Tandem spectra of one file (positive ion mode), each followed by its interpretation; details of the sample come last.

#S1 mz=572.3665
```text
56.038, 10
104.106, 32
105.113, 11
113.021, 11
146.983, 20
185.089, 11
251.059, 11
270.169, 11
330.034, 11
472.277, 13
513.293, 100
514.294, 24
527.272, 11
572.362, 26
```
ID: C28H56NNaO7P+; most likely C28H56NO7P as [M+Na]+. No structure assigned. It comes off at 454 s.

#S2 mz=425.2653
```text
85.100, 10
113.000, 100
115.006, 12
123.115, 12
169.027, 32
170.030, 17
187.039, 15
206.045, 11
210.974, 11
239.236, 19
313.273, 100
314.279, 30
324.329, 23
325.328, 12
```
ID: C20H42O7P+; most likely C20H41O7P as [M+H]+. No structure assigned. Likely class: Glycerophospholipids. (p = 0.82). It comes off at 459 s.
Candidates for C20H41O7P [M+H]+, with the chance of each: 0.38 CCCCCCCCCCCCCCCC(=O)OCC(O)COP(=O)(O)OC; 0.03 2-(1-phosphonooxyethoxy)ethyl hexadecanoate, CCCCCCCCCCCCCCCC(=O)OCCOC(C)OP(=O)(O)O; 0.59 not listed
Fragment ions: 313.273 = C19H37O3+; 113.000 = CH6O4P+; 85.100 = C6H13+

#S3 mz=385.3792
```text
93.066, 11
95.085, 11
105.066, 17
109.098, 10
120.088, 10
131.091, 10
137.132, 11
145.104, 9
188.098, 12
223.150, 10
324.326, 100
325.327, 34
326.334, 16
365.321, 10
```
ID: C23H49N2O2+; most likely C23H48N2O2 as [M+H]+. No structure assigned. This scan alone may not settle the call. (p = 0.76). It comes off at 462 s.
Candidates for C23H48N2O2 [M+H]+, with the chance of each: 0.47 N,N-dimethyl-3-(octadecanoylamino)propan-1-amine oxide, CCCCCCCCCCCCCCCCCC(=O)NCCC[N+](C)(C)[O-]; 0.04 CC(C)CCCCCCCCCCCCCCC(=O)NCCC[N+](C)(C)[O-]; 0.49 not listed
Fragment ions: 324.326 = C21H42NO+ (loss of C2H7NO); 137.132 = C10H17+; 105.066 = C3H9N2O2+; 95.085 = C7H11+; 93.066 = C2H9N2O2+

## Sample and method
Species: Mus musculus
Instrument: maXis
Preparation in this study: Frozen duodenum extracted with methanol-water (7:3); reverse-phase C18 LC-MS on a Bruker maXis impact HD, electrospray positive mode.
Run details: material: duodenum tissue; extract: methanol-water (7:3); genotype: germ free; method: C18 reverse phase, ESI positive, maXis impact HD
Data set: GF vs. SPF Mouse Duodenum
Repository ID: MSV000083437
